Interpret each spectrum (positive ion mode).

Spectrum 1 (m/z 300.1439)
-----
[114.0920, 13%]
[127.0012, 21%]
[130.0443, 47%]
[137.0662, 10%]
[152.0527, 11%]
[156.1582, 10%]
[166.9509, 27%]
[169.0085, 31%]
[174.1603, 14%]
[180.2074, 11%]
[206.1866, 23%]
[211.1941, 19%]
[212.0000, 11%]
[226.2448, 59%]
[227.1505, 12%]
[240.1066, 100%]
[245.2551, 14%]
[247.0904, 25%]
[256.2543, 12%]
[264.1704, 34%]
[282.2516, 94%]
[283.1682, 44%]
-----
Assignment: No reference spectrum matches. No confident formula. Fragments with one fitting formula: 114.0920 C6H12NO+. Retention 1617 s.

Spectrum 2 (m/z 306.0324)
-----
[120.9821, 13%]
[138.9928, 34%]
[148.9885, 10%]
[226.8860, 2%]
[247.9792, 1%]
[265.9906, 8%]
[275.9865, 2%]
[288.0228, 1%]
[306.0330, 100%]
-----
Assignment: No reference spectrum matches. No confident formula. Retention 71 s.

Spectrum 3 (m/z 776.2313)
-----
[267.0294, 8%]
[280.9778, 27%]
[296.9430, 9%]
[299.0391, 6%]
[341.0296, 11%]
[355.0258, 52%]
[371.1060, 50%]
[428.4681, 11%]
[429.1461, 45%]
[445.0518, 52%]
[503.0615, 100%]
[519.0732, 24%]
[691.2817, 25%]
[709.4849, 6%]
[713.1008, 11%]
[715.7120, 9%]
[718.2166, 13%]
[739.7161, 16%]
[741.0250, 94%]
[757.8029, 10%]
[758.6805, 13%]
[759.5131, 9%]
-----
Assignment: Likely siloxane background ion. A better scan would help confirm this. (p = 0.93). Retention 858 s.

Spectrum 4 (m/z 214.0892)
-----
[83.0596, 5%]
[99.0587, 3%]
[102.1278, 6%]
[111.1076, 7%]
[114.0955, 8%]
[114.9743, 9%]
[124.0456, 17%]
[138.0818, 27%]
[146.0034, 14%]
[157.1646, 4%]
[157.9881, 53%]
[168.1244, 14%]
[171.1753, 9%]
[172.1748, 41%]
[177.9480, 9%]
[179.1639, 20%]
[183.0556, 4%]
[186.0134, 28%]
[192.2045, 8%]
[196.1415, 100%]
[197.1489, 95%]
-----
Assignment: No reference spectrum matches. No confident formula. Retention 248 s.

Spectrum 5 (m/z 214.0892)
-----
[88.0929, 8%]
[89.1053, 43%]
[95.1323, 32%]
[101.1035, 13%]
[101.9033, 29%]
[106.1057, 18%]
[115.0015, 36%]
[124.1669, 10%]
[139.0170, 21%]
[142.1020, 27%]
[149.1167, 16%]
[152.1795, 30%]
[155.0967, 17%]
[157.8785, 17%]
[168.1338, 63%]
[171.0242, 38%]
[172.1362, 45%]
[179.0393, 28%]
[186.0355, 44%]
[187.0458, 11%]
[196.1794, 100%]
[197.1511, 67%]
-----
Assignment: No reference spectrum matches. No confident formula. Retention 275 s.

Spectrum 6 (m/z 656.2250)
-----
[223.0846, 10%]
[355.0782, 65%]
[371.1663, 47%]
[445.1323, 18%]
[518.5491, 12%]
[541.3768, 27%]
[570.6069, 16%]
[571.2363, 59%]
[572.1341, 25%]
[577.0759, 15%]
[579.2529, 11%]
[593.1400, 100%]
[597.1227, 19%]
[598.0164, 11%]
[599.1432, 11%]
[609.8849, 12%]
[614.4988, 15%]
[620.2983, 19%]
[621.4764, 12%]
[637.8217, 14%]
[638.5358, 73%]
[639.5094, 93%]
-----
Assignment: Likely siloxane background ion. A better scan would help confirm this. (p = 0.92). Retention 856 s.

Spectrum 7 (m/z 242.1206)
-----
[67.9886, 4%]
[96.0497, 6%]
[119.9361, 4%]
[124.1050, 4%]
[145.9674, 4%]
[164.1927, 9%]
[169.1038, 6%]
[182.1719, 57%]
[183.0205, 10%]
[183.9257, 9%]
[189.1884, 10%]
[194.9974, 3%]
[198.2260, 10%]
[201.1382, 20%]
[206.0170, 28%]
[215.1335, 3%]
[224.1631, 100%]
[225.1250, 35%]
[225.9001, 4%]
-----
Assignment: Tentative composition C12H20NO2S+. A better scan would help confirm this. Much of the strong signal is not assigned to this ion. Retention 367 s.

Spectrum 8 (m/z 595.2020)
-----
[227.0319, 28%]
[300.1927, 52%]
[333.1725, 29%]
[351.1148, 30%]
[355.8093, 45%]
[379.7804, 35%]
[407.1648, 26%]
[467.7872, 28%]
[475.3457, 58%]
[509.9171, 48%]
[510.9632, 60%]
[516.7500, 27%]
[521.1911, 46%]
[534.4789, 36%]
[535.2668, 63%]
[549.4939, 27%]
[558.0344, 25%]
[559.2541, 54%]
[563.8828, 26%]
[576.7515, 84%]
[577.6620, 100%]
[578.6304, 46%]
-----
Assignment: Tentative composition C28H35O14+. Much of the strong signal is not assigned to this ion. Retention 516 s.

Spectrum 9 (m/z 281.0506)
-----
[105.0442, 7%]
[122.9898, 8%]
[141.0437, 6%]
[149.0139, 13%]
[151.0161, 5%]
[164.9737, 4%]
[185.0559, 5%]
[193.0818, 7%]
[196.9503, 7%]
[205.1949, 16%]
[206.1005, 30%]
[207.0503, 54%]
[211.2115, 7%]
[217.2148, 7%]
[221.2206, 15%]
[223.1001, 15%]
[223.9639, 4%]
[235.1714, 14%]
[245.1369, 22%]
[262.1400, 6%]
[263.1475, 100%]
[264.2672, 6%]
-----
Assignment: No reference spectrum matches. No confident formula. Precursor loses C2H2O3 to 207.0503. Fragments with one fitting formula: 105.0442 C6H5N2+. Retention 707 s.

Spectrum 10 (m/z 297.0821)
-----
[111.9223, 4%]
[190.9946, 3%]
[248.7391, 3%]
[254.1181, 3%]
[257.3253, 3%]
[279.2317, 4%]
[281.0511, 100%] C11H9F3N2NaO2+ (CH4 lost)
-----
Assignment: Likely Fluzinamide, CNC(=O)N1CC(Oc2cccc(C(F)(F)F)c2)C1 (C12H13F3N2O2, [M+Na]+). (p = 0.87). Retention 453 s.
Ranked candidates for C12H13F3N2O2 [M+Na]+: Fluzinamide, CNC(=O)N1CC(Oc2cccc(C(F)(F)F)c2)C1 0.87; something else 0.13

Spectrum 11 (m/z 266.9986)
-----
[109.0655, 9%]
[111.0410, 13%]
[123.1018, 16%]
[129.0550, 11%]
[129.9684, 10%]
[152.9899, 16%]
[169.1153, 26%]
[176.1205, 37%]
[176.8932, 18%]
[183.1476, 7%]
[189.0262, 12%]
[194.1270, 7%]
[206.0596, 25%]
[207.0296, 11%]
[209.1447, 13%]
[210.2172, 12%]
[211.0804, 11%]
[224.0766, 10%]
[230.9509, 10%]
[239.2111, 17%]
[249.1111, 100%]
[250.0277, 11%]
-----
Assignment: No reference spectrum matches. No confident formula. Retention 1218 s.

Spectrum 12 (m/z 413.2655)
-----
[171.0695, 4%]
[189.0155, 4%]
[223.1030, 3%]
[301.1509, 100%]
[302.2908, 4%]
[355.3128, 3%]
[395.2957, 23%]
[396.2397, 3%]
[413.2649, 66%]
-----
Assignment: Tentative composition C24H38NaO4+. A better scan would help confirm this. Much of the strong signal is not assigned to this ion. Retention 1185 s.

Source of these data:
Mass spectrometer: LTQ Velos ETD
Sample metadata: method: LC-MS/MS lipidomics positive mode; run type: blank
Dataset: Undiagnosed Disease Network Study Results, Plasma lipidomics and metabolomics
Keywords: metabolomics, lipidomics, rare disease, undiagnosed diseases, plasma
